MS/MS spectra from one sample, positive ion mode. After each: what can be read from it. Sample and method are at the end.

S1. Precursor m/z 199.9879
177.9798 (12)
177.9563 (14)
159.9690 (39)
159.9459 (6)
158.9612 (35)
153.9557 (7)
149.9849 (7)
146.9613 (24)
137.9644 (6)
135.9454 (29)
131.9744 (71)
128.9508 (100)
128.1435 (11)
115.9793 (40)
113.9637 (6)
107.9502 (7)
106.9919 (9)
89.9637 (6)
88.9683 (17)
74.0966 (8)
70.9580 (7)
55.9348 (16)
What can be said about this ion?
Reads as inorganic or metal-containing ion. Estimated probability 0.80. Eluted at 0.8 min.

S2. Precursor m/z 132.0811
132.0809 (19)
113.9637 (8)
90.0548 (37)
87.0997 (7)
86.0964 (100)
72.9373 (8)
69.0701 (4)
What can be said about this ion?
Ion formula C9H10N+; adduct and structure open. Possibly formed in the source. Some main peaks are unassigned, so the spectrum may be mixed. Eluted at 1.1 min.

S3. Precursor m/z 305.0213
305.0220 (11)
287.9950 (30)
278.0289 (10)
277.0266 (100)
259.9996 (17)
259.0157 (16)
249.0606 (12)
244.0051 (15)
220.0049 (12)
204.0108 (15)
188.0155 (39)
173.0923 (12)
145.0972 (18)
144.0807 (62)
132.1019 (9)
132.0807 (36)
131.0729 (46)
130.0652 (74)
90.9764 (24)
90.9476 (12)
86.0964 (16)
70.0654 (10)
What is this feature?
Reads as iron adduct ion (FeC12H13N2O4+). Estimated probability 0.71. Eluted at 1.1 min.

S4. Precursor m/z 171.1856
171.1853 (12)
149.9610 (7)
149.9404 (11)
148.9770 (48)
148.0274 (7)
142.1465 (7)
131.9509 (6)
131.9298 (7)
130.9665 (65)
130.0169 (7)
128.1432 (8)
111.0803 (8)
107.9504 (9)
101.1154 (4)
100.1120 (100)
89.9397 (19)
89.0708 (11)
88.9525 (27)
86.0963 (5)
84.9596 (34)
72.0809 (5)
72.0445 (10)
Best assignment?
Likely formula C10H22N2 ([M+H]+, ion C10H23N2+). Some main peaks are unassigned, so the spectrum may be mixed. Eluted at 1.2 min.

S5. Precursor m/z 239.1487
234.9599 (8)
216.9505 (19)
151.0211 (81)
136.0761 (8)
133.0861 (26) <C6H13O3+ from *CCOCCOCCO>
89.0596 (100) <C4H9O2+ from *CCOCCO>
84.9598 (9)
57.9380 (6)
What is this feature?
[M+H]+ of C10H22O6, probably pentaethylene glycol, OCCOCCOCCOCCOCCO. Likely class: Organooxygen compounds. A better scan would help confirm this. Estimated probability 0.81. Eluted at 1.0 min.
Ranked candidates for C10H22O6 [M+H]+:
pentaethylene glycol, OCCOCCOCCOCCOCCO, p=81%
not listed, p=19%

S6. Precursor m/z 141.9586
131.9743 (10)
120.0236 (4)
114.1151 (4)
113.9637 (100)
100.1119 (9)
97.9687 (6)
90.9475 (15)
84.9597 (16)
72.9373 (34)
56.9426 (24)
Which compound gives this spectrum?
Reads as inorganic or metal-containing ion. Estimated probability 0.80. Eluted at 1.1 min.

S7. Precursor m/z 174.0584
158.0923 (8)
158.0027 (9)
146.0635 (7) <C6H12NOS+ (CO lost)>
133.9263 (4)
129.0911 (36)
128.1434 (10)
128.0165 (6) <C5H6NOS+ (C2H6O lost)>
125.0026 (13)
116.0706 (14) <C5H10NO2+ (C2H2S lost)>
106.9918 (12)
104.0527 (100) <C4H10NS+ (C3H2O2 lost)>
100.1119 (13)
98.0599 (22) <C5H8NO+ (C2H4OS lost)>
91.8911 (7)
72.0810 (27) <C4H10N+>
70.0654 (24) <C4H8N+>
61.0110 (47) <C2H5S+>
60.0560 (23)
57.0702 (8) <C4H9+>
56.0499 (54) <C3H6N+>
Best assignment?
[M+H-H2O]+ of C7H13NO3S, probably N-acetyl-dl-methionine, CSCCC(NC(C)=O)C(=O)O. Likely class: Carboxylic acids and derivatives. Estimated probability 0.71. Eluted at 1.1 min.
Ranked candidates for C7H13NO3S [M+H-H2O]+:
N-acetyl-dl-methionine, CSCCC(NC(C)=O)C(=O)O, p=71%
not listed, p=29%

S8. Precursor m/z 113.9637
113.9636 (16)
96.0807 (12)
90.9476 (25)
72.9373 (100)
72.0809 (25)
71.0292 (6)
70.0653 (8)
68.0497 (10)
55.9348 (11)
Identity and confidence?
Reads as iron adduct ion (FeC2H4NO+). Estimated probability 0.97. Eluted at 0.9 min.

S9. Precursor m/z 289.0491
279.0651 (11)
262.0580 (14)
261.0542 (100) <C17H9O3+ (CO lost)>
243.0437 (21)
217.0646 (13) <C16H9O+ (C2O3 lost)>
215.0493 (7)
174.0224 (12)
143.1179 (5)
84.9597 (5)
72.0809 (8)
What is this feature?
Best ion formula, uncertain: C18H9O4+. Estimated probability 0.58. Eluted at 1.1 min.

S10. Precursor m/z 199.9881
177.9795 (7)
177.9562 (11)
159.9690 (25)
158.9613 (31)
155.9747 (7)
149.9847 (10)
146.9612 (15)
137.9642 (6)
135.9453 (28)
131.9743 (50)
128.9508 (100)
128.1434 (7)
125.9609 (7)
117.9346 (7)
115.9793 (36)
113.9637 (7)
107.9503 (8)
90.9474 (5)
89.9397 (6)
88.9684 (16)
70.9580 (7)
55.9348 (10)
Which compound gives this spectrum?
Reads as inorganic or metal-containing ion. Estimated probability 0.80. Eluted at 1.2 min.

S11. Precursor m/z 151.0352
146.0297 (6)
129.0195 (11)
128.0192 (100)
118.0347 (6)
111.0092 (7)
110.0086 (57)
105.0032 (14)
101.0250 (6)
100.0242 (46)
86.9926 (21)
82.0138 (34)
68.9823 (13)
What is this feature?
Reads as magnesium adduct ion (MgC5H7N2O2+). Estimated probability 0.79. Eluted at 1.1 min.

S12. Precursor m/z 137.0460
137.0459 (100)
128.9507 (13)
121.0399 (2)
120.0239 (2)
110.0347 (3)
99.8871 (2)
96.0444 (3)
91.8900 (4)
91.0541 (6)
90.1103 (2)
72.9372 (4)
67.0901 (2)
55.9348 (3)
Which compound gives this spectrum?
Best ion formula, uncertain: C5H5N4O+. This spectrum alone may not be enough to confirm it. Eluted at 0.8 min.

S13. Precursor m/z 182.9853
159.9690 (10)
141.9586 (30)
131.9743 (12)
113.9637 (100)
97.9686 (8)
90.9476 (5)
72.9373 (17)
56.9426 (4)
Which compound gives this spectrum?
Reads as inorganic or metal-containing ion. Estimated probability 0.80. Eluted at 0.9 min.

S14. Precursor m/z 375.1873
357.1768 (16) <C15H25N4O6+ (H2O lost)>
302.0384 (7)
290.1868 (8)
247.1287 (9) <C10H19N2O5+>
244.0925 (15) <C9H14N3O5+>
226.0823 (17) <C9H12N3O4+>
199.0712 (10) <C8H11N2O4+>
198.0877 (9) <C8H12N3O3+>
191.1029 (53) <C7H15N2O4+>
185.1284 (14) <C9H17N2O2+>
181.0610 (13) <C8H9N2O3+>
173.0920 (13) <C7H13N2O3+>
157.1334 (40) <C8H17N2O+>
154.0972 (10) <C7H12N3O+>
132.1021 (48) <C6H14NO2+>
129.1022 (8) <C6H13N2O+>
101.0706 (10) <C4H9N2O+>
86.0964 (100) <C5H12N+>
84.0444 (14) <C4H6NO+>
74.0602 (49) <C3H8NO+>
72.0809 (12) <C4H10N+>
70.0654 (22) <C4H8N+>
What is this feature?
Likely formula C15H26N4O7 ([M+H]+, ion C15H27N4O7+). Estimated probability 0.79. Eluted at 0.8 min.
Ranked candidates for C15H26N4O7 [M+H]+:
Gln-Asp-Ile, CCC(C)C(NC(=O)C(CC(=O)O)NC(=O)C(N)CCC(N)=O)C(=O)O, p=21%
CCC(C)C(NC(=O)C(CC(=O)O)NC(=O)CNC(=O)C(C)N)C(=O)O (in silico), p=4%
not listed, p=75%

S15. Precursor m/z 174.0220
174.0219 (48) <C6H8NO3S+ (precursor)>
158.0026 (4)
132.0114 (43) <C4H6NO2S+ (C2H2O lost)>
128.1433 (7)
128.0164 (100) <C5H6NOS+ (CH2O2 lost)>
125.0025 (8)
116.0704 (8)
106.9918 (7)
100.1120 (9)
86.0058 (98) <C3H4NS+ (C3H4O3 lost)>
70.0653 (13) <C4H8N+>
60.0560 (9)
What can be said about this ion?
Likely formula C6H7NO3S ([M+H]+, ion C6H8NO3S+). Estimated probability 0.73. Eluted at 1.3 min.
Ranked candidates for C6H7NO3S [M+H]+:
CC(=O)C1=NC(C(=O)O)CS1 (in silico), p=16%
7-oxo-4-thia-1-azabicyclo[3.2.0]heptane-2-carboxylic acid, O=C(O)C1CSC2CC(=O)N21, p=11%
7-oxo-4-thia-1-azabicyclo[3.2.0]heptane-3-carboxylic acid, O=C(O)C1CN2C(=O)CC2S1, p=4%
not listed, p=69%

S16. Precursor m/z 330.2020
330.2022 (18) <C15H28N3O5+ (precursor)>
312.2538 (6)
243.1335 (7) <C11H19N2O4+ (C4H9NO lost)>
217.1180 (71) <C9H17N2O4+>
211.1440 (10) <C11H19N2O2+>
203.1393 (11) <C9H19N2O3+>
201.9291 (6)
199.1077 (7) <C9H15N2O3+>
187.1077 (23) <C8H15N2O3+>
183.1494 (15) <C10H19N2O+>
149.0597 (23) <C9H9O2+>
136.0394 (7) <C7H6NO2+>
132.1020 (14) <C6H14NO2+>
129.1025 (9) <C6H13N2O+>
122.9946 (7)
116.0706 (19) <C5H10NO2+>
91.8909 (9)
86.0964 (100) <C5H12N+>
84.0807 (6) <C5H10N+>
84.0445 (7) <C4H6NO+>
72.0810 (15) <C4H10N+>
70.0653 (92) <C4H8N+>
What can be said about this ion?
[M+H]+ of C15H27N3O5; a weak lead is Ile-Pro-Thr, CCC(C)C(N)C(=O)N1CCCC1C(=O)NC(C(=O)O)C(C)O or something close to it. Likely class: Carboxylic acids and derivatives. Estimated probability 0.58. Eluted at 1.0 min.
Ranked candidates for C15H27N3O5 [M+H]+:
Ile-Pro-Thr, CCC(C)C(N)C(=O)N1CCCC1C(=O)NC(C(=O)O)C(C)O, p=58%
Leu-Pro-Thr, CC(C)CC(N)C(=O)N1CCCC1C(=O)NC(C(=O)O)C(C)O, p=12%
not listed, p=30%

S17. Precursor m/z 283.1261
283.1261 (100) <C11H20N2NaO5+ (precursor)>
265.1159 (31) <C11H18N2NaO4+ (H2O lost)>
238.1052 (11) <C10H17NNaO4+ (CH3NO lost)>
229.2005 (6)
170.0422 (10) <C5H9NNaO4+>
154.0837 (66) <C6H13NNaO2+>
152.0318 (94) <C5H7NNaO3+>
93.8966 (7)
57.9614 (5)
Which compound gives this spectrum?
[M+Na]+ of C11H20N2O5; a weak lead is gamma-Glutamylleucine, CC(C)CC(NC(=O)CCC(N)C(=O)O)C(=O)O or something close to it. Likely class: Carboxylic acids and derivatives. Estimated probability 0.53. Eluted at 1.2 min.
Ranked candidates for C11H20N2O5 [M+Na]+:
gamma-Glutamylleucine, CC(C)CC(NC(=O)CCC(N)C(=O)O)C(=O)O, p=14%
gamma-Glu-Ile, CCC(C)C(NC(=O)CCC(N)C(=O)O)C(=O)O, p=5%
not listed, p=81%

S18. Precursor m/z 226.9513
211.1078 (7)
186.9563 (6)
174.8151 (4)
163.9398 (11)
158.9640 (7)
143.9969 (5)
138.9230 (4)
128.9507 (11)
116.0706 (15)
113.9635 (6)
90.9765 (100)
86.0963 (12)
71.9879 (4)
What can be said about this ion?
Reads as inorganic or metal-containing ion. Estimated probability 0.80. Eluted at 1.3 min.

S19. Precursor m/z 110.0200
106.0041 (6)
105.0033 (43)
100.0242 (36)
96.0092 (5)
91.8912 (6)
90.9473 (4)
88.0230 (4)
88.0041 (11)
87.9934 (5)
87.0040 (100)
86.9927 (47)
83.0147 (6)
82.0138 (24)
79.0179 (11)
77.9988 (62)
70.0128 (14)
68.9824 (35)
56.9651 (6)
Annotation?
Reads as magnesium adduct ion (MgC2H4N3O+). Estimated probability 0.65. Eluted at 1.3 min.

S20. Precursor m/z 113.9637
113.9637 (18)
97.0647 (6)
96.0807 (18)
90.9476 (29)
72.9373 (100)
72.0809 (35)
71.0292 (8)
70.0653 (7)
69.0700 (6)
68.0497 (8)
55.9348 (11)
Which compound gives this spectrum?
Reads as iron adduct ion (FeC2H4NO+). Estimated probability 0.97. Eluted at 1.2 min.

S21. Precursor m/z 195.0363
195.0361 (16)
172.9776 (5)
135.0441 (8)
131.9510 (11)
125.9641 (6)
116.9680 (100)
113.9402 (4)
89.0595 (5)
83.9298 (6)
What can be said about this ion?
Reads as inorganic or metal-containing ion. Estimated probability 0.80. Eluted at 0.9 min.

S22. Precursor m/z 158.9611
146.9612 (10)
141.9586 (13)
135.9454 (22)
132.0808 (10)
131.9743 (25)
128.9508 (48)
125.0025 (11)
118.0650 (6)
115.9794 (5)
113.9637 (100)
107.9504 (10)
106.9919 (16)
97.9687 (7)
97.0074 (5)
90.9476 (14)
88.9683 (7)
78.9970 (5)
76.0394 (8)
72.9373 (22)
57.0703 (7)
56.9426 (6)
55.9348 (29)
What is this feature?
Reads as inorganic or metal-containing ion. Estimated probability 0.80. Eluted at 1.1 min.

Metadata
Source: Mus sp.
Instrument: Q Exactive
Material: small intestine lumen contents
Title: Mice GI lumen contents
Accession: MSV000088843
